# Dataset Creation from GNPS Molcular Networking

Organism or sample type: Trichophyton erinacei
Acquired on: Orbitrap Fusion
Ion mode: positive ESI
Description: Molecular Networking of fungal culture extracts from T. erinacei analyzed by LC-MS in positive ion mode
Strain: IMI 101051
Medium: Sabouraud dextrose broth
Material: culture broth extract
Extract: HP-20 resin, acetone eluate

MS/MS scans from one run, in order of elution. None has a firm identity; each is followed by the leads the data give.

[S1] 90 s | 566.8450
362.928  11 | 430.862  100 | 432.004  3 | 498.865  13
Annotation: Likely inorganic or metal-containing ion.

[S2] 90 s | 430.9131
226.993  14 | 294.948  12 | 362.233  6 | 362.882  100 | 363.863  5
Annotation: Likely inorganic or metal-containing ion.

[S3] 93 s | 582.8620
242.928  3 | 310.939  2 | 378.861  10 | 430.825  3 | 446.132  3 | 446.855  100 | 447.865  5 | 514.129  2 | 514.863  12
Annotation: Likely inorganic or metal-containing ion.

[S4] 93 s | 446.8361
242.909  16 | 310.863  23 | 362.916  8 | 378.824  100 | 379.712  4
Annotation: Likely inorganic or metal-containing ion.

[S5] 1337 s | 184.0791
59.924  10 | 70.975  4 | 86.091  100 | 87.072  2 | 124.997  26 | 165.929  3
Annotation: Tentative composition C9H14NOS+. Some main peaks are unassigned, so the spectrum may be mixed.

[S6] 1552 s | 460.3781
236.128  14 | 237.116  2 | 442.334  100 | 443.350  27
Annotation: Tentative composition C29H50NO3+. Some main peaks are unassigned, so the spectrum may be mixed.

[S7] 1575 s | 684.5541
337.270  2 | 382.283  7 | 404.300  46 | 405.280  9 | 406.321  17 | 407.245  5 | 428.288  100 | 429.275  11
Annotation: Tentative composition C43H74NO5+.
